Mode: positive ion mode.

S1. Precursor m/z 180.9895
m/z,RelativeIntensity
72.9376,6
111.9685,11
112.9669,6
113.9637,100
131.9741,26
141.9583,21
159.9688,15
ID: Likely inorganic or metal-containing ion. Confidence 0.80. Eluted at 8.4 min.

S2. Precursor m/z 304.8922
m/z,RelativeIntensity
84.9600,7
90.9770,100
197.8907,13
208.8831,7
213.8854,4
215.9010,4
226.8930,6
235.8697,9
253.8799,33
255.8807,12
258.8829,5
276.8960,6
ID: Likely inorganic or metal-containing ion. Confidence 0.80. Eluted at 8.4 min.

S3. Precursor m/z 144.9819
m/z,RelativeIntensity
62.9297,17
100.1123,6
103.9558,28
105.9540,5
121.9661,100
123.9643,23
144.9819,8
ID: Likely inorganic or metal-containing ion. Confidence 0.80. Eluted at 8.4 min.

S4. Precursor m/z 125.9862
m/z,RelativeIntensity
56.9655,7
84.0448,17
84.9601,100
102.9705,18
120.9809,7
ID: Probably not a sample metabolite as such: calcium adduct ion, CaC3H4NO2+. Confidence 0.65. Eluted at 8.4 min.

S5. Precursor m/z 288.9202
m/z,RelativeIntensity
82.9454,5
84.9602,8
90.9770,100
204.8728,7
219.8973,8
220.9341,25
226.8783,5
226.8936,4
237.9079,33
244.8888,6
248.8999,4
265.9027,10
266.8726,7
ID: Likely inorganic or metal-containing ion. Confidence 0.80. Eluted at 8.4 min.

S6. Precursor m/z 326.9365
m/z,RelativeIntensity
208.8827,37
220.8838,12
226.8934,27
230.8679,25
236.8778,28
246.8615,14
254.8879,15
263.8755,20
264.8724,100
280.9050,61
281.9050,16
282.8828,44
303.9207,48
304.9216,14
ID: Likely inorganic or metal-containing ion. Confidence 0.80. Eluted at 8.4 min.

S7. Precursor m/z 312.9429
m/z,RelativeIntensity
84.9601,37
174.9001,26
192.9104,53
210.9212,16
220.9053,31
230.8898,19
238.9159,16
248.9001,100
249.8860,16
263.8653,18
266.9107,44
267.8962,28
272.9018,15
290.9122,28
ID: Likely inorganic or metal-containing ion. Confidence 0.80. Eluted at 8.4 min.

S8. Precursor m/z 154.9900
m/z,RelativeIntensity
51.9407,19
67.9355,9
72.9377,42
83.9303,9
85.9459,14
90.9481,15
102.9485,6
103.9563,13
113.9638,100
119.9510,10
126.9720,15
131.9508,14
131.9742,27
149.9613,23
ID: Likely inorganic or metal-containing ion. Confidence 0.80. Eluted at 8.4 min.

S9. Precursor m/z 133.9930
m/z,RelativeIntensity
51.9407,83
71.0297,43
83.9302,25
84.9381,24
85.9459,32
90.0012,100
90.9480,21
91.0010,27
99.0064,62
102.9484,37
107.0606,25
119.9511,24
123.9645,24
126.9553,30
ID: No annotation. Eluted at 8.4 min.

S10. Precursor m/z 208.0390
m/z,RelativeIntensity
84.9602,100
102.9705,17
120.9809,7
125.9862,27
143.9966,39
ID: Probably not a sample metabolite as such: calcium adduct ion, CaC7H10N3O2+. Confidence 0.80. Eluted at 8.5 min.

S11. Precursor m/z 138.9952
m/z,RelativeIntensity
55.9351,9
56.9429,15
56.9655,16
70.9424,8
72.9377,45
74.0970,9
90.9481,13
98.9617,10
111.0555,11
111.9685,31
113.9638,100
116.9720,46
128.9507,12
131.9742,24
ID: Likely inorganic or metal-containing ion. Confidence 0.80. Eluted at 8.5 min.

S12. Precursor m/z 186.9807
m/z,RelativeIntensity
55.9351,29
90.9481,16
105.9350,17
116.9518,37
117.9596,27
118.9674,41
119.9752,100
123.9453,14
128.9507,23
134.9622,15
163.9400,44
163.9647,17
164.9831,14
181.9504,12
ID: Likely inorganic or metal-containing ion. Confidence 0.80. Eluted at 8.5 min.

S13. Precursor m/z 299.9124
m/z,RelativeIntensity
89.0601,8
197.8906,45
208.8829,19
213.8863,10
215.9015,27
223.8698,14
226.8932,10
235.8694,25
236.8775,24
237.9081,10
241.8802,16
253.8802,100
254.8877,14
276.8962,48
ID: Likely inorganic or metal-containing ion. Confidence 0.80. Eluted at 8.5 min.

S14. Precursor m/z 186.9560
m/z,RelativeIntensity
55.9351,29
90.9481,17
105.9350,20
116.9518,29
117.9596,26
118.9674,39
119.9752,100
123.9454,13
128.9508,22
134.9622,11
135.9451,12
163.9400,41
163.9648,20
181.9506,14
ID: Likely inorganic or metal-containing ion. Confidence 0.80. Eluted at 8.5 min.

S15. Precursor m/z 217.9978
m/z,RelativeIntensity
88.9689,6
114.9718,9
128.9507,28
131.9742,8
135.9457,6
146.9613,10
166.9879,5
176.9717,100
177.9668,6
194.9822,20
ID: Likely inorganic or metal-containing ion. Confidence 0.80. Eluted at 8.5 min.

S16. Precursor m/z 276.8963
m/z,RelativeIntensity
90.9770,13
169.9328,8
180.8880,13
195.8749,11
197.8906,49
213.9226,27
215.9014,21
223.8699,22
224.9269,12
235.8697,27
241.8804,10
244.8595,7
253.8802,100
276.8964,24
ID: Likely inorganic or metal-containing ion. Confidence 0.80. Eluted at 8.5 min.

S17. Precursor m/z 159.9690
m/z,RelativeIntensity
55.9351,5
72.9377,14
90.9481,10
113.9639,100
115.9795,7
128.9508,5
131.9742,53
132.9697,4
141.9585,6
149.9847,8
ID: Likely inorganic or metal-containing ion. Confidence 0.80. Eluted at 8.5 min.

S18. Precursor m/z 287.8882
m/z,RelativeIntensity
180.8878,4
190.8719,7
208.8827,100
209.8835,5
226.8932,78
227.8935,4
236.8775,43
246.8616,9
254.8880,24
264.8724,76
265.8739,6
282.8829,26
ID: Likely inorganic or metal-containing ion. Confidence 0.80. Eluted at 8.5 min.

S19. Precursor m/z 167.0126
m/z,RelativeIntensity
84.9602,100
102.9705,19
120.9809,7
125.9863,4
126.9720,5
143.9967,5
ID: Likely inorganic or metal-containing ion. Confidence 0.80. Eluted at 8.6 min.

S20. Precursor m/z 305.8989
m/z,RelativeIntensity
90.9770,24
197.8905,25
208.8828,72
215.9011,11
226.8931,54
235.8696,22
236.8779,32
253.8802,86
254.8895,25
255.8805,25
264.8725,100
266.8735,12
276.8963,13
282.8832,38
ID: Likely inorganic or metal-containing ion. Confidence 0.80. Eluted at 8.6 min.

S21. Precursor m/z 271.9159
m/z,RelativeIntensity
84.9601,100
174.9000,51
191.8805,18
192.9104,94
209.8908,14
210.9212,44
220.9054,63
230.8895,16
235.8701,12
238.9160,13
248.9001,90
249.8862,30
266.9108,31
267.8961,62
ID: Likely inorganic or metal-containing ion. Confidence 0.80. Eluted at 8.6 min.

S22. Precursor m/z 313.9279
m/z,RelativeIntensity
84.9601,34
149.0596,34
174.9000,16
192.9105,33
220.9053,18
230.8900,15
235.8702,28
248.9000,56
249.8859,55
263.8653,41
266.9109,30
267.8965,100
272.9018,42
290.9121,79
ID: Likely inorganic or metal-containing ion. Confidence 0.80. Eluted at 8.6 min.

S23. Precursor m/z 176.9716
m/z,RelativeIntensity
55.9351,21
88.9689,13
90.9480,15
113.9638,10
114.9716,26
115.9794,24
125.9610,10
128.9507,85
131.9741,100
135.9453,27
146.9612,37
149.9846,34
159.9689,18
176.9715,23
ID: Likely inorganic or metal-containing ion. Confidence 0.80. Eluted at 8.6 min.

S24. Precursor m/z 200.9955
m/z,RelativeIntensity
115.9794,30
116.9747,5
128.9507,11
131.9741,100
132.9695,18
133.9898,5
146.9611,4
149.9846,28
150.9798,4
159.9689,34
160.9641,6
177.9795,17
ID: Likely inorganic or metal-containing ion. Confidence 0.80. Eluted at 8.6 min.

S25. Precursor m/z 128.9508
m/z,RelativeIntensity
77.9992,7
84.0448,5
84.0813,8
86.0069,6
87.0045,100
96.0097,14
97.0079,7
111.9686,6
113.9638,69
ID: No annotation. Eluted at 8.7 min.

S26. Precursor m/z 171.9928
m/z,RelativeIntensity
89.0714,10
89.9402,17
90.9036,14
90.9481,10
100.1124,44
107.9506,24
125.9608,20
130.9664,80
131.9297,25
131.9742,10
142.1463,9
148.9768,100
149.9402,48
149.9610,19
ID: Likely inorganic or metal-containing ion. Confidence 0.80. Eluted at 8.7 min.

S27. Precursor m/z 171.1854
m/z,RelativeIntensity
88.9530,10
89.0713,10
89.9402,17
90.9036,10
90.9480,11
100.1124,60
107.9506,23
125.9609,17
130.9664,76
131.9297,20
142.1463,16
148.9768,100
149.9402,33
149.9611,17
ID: Best ion formula, uncertain: C10H23N2+. This scan alone may not settle the call. Much of the strong signal is not assigned to this ion. Eluted at 8.7 min.

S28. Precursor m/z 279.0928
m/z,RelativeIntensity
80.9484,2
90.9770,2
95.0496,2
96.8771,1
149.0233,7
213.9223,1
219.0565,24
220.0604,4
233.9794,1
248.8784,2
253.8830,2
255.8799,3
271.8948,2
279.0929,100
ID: Composition C18H16OP+; not identified further. Eluted at 8.7 min.

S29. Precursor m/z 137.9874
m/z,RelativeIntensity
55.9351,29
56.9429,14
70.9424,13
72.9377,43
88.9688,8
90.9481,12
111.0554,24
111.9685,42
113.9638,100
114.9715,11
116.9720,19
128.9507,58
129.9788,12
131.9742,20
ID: Likely inorganic or metal-containing ion. Confidence 0.80. Eluted at 8.7 min.

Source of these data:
Mass spectrometer: Q Exactive
Study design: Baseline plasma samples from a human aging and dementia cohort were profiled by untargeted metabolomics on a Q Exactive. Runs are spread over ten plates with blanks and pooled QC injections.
Sample metadata: run type: blank
Title: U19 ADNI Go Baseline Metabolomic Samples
